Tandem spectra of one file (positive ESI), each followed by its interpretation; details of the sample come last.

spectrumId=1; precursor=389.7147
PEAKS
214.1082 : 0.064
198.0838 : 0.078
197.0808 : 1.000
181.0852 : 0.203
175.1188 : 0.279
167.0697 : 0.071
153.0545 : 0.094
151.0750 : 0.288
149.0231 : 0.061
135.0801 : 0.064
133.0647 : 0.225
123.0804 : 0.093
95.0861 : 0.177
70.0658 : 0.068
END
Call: Low-mass fragments fit 95.0861 C7H11+, 70.0658 C4H8N+. Formula: undetermined. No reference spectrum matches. Observed at 664 s.

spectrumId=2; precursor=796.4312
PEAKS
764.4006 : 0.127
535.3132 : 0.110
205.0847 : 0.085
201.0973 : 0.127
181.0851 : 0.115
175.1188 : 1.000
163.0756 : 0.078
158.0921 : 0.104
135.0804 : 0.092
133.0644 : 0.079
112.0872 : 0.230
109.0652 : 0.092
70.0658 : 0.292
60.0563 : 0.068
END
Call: Low-mass fragments fit 158.0921 C6H12N3O2+, 112.0872 C5H10N3+, 109.0652 C7H9O+, 70.0658 C4H8N+. Formula: undetermined. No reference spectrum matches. Observed at 663 s.

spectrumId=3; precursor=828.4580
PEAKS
569.3121 : 0.057
551.3046 : 0.196 C21H47N2O14+
533.2937 : 0.161 C21H45N2O13+
501.2722 : 0.051
409.1039 : 0.053
283.1380 : 0.072
202.1012 : 0.075
201.0979 : 1.000 C7H13N4O3+
181.0851 : 0.250 C8H11N3O2+•
175.1184 : 0.348 C6H15N4O2+
158.0919 : 0.205 C6H12N3O2+
112.0874 : 0.141 C5H10N3+
95.0860 : 0.054 C7H11+
70.0657 : 0.255 C4H8N+
END
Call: [M+H]+ of C39H65N5O14; a weak lead is 21,22-dihydroxyonnamide A3, C=C1CC(OC)(C(O)C(=O)NC2OCOC3C2OC(CC(O)CCCC(O)C(O)C=CC=CC(=O)NC(CCCNC(=N)N)C(=O)O)C(C)(C)C3OC)OC(C)C1C or something close to it. Likely class: Carboxylic acids and derivatives. Estimated probability 0.63. Observed at 659 s.
Possible structures for C39H65N5O14 [M+H]+ (probability): 21,22-dihydroxyonnamide A3, C=C1CC(OC)(C(O)C(=O)NC2OCOC3C2OC(CC(O)CCCC(O)C(O)C=CC=CC(=O)NC(CCCNC(=N)N)C(=O)O)C(C)(C)C3OC)OC(C)C1C, p=0.63; not listed, p=0.37

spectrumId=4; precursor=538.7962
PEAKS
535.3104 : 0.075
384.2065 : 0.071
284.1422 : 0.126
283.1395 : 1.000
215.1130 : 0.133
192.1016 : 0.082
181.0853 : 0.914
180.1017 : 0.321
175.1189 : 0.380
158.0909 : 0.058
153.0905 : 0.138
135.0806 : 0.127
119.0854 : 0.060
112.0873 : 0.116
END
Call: Low-mass fragments fit 119.0854 C9H11+, 112.0873 C5H10N3+. Formula: undetermined. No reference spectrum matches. Observed at 663 s.

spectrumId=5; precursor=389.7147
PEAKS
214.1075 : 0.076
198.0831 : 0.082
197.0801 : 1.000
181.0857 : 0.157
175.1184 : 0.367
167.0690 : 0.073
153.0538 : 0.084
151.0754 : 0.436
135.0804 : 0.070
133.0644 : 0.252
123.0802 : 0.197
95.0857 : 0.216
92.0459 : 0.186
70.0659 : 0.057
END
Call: Low-mass fragments fit 95.0857 C7H11+, 70.0659 C4H8N+. Formula: undetermined. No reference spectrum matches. Observed at 662 s.

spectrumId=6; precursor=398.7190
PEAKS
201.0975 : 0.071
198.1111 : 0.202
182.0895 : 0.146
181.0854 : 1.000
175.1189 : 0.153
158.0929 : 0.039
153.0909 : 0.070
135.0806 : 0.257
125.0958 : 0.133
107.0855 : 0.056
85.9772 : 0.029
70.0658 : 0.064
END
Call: Low-mass fragments fit 107.0855 C8H11+, 70.0658 C4H8N+. Formula: undetermined. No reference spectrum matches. Observed at 661 s.

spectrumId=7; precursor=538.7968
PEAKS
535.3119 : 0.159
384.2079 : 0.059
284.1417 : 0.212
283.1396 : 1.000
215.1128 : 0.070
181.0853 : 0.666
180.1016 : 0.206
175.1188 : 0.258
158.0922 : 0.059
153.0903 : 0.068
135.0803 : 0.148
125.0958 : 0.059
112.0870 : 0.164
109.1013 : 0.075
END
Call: Low-mass fragments fit 158.0922 C6H12N3O2+, 112.0870 C5H10N3+, 109.1013 C8H13+. Formula: undetermined. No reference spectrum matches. Observed at 660 s.

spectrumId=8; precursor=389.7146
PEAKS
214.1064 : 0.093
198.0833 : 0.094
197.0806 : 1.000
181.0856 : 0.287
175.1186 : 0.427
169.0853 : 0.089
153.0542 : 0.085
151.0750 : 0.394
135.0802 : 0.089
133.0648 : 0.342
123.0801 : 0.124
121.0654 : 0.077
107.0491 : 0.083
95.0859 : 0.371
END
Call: Low-mass fragments fit 121.0654 C8H9O+, 95.0859 C7H11+. Formula: undetermined. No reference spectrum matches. Observed at 663 s.

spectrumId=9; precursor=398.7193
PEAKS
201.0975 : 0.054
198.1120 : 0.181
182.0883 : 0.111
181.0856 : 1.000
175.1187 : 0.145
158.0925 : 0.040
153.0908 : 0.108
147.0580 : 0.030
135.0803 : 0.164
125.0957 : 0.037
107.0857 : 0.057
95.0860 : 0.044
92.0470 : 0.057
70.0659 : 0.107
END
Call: Low-mass fragments fit 107.0857 C8H11+, 70.0659 C4H8N+. Formula: undetermined. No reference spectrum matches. Observed at 664 s.

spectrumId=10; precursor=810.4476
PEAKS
608.3277 : 0.213 C28H50NO13+
535.3069 : 0.166
534.3258 : 0.091 C21H48N3O12+
517.3019 : 0.173
197.0806 : 0.094 C10H13O4+
179.0696 : 0.541 C8H9N3O2+•
175.1188 : 1.000 C6H15N4O2+
158.0917 : 0.176
151.0751 : 0.226 C9H11O2+
133.0644 : 0.160 C9H9O+
112.0872 : 0.086 C5H10N3+
107.0490 : 0.088 C7H7O+
92.0463 : 0.111
70.0657 : 0.242 C4H8N+
END
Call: Best ion formula, uncertain: C39H64N5O13+. Another ion of the same compound would help confirm this. Estimated probability 0.85. Observed at 661 s.

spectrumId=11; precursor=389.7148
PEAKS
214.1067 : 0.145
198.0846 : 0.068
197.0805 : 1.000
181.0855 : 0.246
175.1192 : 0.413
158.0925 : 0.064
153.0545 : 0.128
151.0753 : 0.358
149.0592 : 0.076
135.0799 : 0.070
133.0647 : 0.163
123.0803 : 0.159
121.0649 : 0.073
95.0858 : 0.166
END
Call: Low-mass fragments fit 158.0925 C6H12N3O2+, 95.0858 C7H11+. Formula: undetermined. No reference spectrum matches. Observed at 660 s.

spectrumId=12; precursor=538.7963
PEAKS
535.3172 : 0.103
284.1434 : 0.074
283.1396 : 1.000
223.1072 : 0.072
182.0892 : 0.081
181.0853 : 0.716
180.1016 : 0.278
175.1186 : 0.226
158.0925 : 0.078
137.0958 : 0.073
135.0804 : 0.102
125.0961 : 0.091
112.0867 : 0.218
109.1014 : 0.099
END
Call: Low-mass fragments fit 158.0925 C6H12N3O2+, 112.0867 C5H10N3+, 109.1014 C8H13+. Formula: undetermined. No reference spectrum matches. Observed at 661 s.

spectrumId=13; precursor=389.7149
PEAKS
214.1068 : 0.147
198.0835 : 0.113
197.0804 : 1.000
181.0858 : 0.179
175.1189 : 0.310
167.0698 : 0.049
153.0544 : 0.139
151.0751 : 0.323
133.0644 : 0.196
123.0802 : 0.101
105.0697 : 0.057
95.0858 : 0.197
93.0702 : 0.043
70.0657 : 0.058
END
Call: Low-mass fragments fit 105.0697 C8H9+, 95.0858 C7H11+, 70.0657 C4H8N+. Formula: undetermined. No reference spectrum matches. Observed at 661 s.

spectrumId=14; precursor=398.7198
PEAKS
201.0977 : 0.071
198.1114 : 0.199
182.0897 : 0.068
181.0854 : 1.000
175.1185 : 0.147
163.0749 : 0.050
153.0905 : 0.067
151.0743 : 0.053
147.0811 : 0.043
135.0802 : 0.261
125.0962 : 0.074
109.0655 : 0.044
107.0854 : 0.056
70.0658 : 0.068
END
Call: Low-mass fragments fit 107.0854 C8H11+, 70.0658 C4H8N+. Formula: undetermined. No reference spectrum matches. Observed at 660 s.

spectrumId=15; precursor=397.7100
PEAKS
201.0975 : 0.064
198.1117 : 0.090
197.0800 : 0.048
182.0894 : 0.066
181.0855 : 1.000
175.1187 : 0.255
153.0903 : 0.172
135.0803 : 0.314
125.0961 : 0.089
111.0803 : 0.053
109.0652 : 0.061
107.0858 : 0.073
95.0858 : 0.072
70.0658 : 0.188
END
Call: Low-mass fragments fit 109.0652 C7H9O+, 107.0858 C8H11+, 95.0858 C7H11+, 70.0658 C4H8N+. Formula: undetermined. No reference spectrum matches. Observed at 660 s.

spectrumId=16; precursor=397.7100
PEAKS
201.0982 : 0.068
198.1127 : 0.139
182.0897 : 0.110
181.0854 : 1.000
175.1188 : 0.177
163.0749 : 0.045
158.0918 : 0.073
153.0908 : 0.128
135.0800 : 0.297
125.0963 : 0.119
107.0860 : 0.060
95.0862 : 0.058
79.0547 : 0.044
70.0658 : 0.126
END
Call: Low-mass fragments fit 125.0963 C8H13O+, 107.0860 C8H11+, 95.0862 C7H11+, 70.0658 C4H8N+. Formula: undetermined. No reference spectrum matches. Observed at 659 s.

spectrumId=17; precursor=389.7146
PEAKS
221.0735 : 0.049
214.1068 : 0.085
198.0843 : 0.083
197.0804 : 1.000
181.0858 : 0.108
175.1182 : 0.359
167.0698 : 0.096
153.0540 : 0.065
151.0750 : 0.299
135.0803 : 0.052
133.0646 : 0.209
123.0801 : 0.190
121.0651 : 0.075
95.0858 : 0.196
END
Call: Low-mass fragments fit 121.0651 C8H9O+, 95.0858 C7H11+. Formula: undetermined. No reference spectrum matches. Observed at 662 s.

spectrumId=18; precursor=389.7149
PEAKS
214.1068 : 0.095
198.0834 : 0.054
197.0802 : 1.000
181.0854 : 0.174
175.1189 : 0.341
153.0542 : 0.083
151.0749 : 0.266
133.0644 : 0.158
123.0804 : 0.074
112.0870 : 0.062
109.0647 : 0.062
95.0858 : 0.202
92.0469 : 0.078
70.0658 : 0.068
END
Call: Low-mass fragments fit 112.0870 C5H10N3+, 95.0858 C7H11+, 70.0658 C4H8N+. Formula: undetermined. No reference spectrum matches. Observed at 661 s.

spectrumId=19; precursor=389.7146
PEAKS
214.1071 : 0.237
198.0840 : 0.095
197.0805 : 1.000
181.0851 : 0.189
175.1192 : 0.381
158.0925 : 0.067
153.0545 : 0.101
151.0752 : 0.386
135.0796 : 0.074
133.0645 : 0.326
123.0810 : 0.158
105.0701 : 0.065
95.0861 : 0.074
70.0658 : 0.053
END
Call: Low-mass fragments fit 158.0925 C6H12N3O2+, 123.0810 C8H11O+, 105.0701 C8H9+, 95.0861 C7H11+, 70.0658 C4H8N+. Formula: undetermined. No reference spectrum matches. Observed at 663 s.

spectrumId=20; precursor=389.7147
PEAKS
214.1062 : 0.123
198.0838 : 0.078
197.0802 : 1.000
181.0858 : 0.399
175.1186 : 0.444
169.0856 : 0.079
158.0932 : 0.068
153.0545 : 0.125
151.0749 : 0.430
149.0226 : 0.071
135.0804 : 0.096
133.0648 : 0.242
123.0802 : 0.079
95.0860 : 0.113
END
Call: Low-mass fragments fit 95.0860 C7H11+. Formula: undetermined. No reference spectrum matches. Observed at 664 s.

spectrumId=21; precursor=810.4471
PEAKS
608.3331 : 0.093 C29H46N5O9+
536.3186 : 0.077 C24H46N3O10+
535.3104 : 0.325
485.2755 : 0.088
429.8137 : 0.076
179.0698 : 0.497
175.1187 : 1.000 C6H15N4O2+
158.0921 : 0.124 C6H12N3O2+
151.0749 : 0.266 C9H11O2+
133.0644 : 0.137 C9H9O+
114.1028 : 0.071 C5H12N3+
107.0861 : 0.075 C8H11+
91.0549 : 0.075 C7H7+
70.0658 : 0.114 C4H8N+
END
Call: Best ion formula, uncertain: C39H64N5O13+. Another ion of the same compound would help confirm this. Estimated probability 0.87. Observed at 662 s.

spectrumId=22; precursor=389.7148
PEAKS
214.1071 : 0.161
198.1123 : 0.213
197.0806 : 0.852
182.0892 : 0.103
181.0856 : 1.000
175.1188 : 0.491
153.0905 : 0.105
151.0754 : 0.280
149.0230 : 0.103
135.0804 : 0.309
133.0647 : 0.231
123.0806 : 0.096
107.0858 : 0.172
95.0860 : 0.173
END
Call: Low-mass fragments fit 123.0806 C8H11O+, 107.0858 C8H11+, 95.0860 C7H11+. Formula: undetermined. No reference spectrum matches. Observed at 659 s.

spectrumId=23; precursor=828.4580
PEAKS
569.3124 : 0.077
552.3124 : 0.068
551.3064 : 0.208
533.2966 : 0.086
283.1399 : 0.207
201.0981 : 1.000 C7H13N4O3+
181.0858 : 0.263 C10H13O3+
175.1191 : 0.637 C6H15N4O2+
158.0917 : 0.115
147.0795 : 0.065
114.1029 : 0.083 C5H12N3+
112.0868 : 0.298 C5H10N3+
87.0796 : 0.065
70.0658 : 0.348 C4H8N+
END
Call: [M+H]+ of C39H65N5O14; a weak lead is 21,22-dihydroxyonnamide A3, C=C1CC(OC)(C(O)C(=O)NC2OCOC3C2OC(CC(O)CCCC(O)C(O)C=CC=CC(=O)NC(CCCNC(=N)N)C(=O)O)C(C)(C)C3OC)OC(C)C1C or something close to it. Likely class: Carboxylic acids and derivatives. Estimated probability 0.63. Observed at 660 s.
Possible structures for C39H65N5O14 [M+H]+ (probability): 21,22-dihydroxyonnamide A3, C=C1CC(OC)(C(O)C(=O)NC2OCOC3C2OC(CC(O)CCCC(O)C(O)C=CC=CC(=O)NC(CCCNC(=N)N)C(=O)O)C(C)(C)C3OC)OC(C)C1C, p=0.63; not listed, p=0.37

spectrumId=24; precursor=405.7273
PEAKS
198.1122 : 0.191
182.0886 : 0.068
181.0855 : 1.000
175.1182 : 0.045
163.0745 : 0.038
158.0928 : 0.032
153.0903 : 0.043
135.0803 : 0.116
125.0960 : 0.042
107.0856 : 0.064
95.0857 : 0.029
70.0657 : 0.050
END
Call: Low-mass fragments fit 107.0856 C8H11+, 70.0657 C4H8N+. Formula: undetermined. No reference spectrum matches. Observed at 660 s.

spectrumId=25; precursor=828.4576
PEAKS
796.4454 : 0.204
569.3137 : 0.314
551.3087 : 0.415
533.2981 : 0.084
501.2693 : 0.125
233.1242 : 0.090 C8H17N4O4+
201.0975 : 1.000
181.0852 : 0.406 C8H11N3O2+•
175.1187 : 0.802 C6H15N4O2+
163.0751 : 0.088 C10H11O2+
158.0923 : 0.285 C6H12N3O2+
135.0798 : 0.088
112.0869 : 0.305 C5H10N3+
70.0658 : 0.459 C4H8N+
END
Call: Composition C39H66N5O14+; not identified further. Likely class: Carboxylic acids and derivatives. Estimated probability 0.97. Observed at 664 s.

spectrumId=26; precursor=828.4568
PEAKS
796.4313 : 0.090
569.3160 : 0.284 C26H49O13+
568.3318 : 0.086 C26H50NO12+
551.3083 : 0.315
533.2956 : 0.085
519.2801 : 0.075
501.2675 : 0.090 C20H41N2O12+
201.0979 : 1.000 C7H13N4O3+
181.0857 : 0.313 C10H13O3+
175.1190 : 0.849 C6H15N4O2+
158.0916 : 0.198
112.0868 : 0.197 C5H10N3+
92.0396 : 0.196
70.0657 : 0.306 C4H8N+
END
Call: [M+H]+ of C39H65N5O14; a weak lead is 21,22-dihydroxyonnamide A3, C=C1CC(OC)(C(O)C(=O)NC2OCOC3C2OC(CC(O)CCCC(O)C(O)C=CC=CC(=O)NC(CCCNC(=N)N)C(=O)O)C(C)(C)C3OC)OC(C)C1C or something close to it. Likely class: Carboxylic acids and derivatives. Estimated probability 0.63. Observed at 663 s.
Possible structures for C39H65N5O14 [M+H]+ (probability): 21,22-dihydroxyonnamide A3, C=C1CC(OC)(C(O)C(=O)NC2OCOC3C2OC(CC(O)CCCC(O)C(O)C=CC=CC(=O)NC(CCCNC(=N)N)C(=O)O)C(C)(C)C3OC)OC(C)C1C, p=0.63; not listed, p=0.37

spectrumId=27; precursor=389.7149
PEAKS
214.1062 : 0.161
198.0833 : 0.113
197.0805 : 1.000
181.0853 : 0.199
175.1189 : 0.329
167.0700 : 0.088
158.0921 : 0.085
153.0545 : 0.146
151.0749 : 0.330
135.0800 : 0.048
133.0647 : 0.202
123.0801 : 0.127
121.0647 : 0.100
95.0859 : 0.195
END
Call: Low-mass fragments fit 158.0921 C6H12N3O2+, 95.0859 C7H11+. Formula: undetermined. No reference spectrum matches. Observed at 660 s.

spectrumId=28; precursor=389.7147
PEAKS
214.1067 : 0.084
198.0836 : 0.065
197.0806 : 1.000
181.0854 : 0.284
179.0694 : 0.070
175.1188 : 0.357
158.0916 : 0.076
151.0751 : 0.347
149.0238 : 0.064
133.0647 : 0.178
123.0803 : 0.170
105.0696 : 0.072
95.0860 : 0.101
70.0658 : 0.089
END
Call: Low-mass fragments fit 105.0696 C8H9+, 95.0860 C7H11+, 70.0658 C4H8N+. Formula: undetermined. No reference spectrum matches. Observed at 664 s.

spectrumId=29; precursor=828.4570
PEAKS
569.3165 : 0.286 C26H49O13+
551.3056 : 0.354
533.2923 : 0.122 C21H45N2O13+
501.2697 : 0.081 C25H41O10+
283.1394 : 0.107 C11H23O8+
201.0976 : 1.000
181.0852 : 0.381 C8H11N3O2+•
175.1189 : 0.774 C6H15N4O2+
163.0755 : 0.090 C10H11O2+
158.0922 : 0.122 C6H12N3O2+
153.0907 : 0.082 C9H13O2+
116.0710 : 0.094 C5H10NO2+
112.0868 : 0.285 C5H10N3+
70.0656 : 0.524 C4H8N+
END
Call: Composition C39H66N5O14+; not identified further. Likely class: Carboxylic acids and derivatives. Estimated probability 0.97. Observed at 662 s.

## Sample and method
Mass spectrometer: Q Exactive
Preparation in this study: Purified compounds analysed on a Q Exactive mass spectrometer.
Sample: run type: standard; method: Q Exactive
Study: Theonella swinhoei standards
Accession: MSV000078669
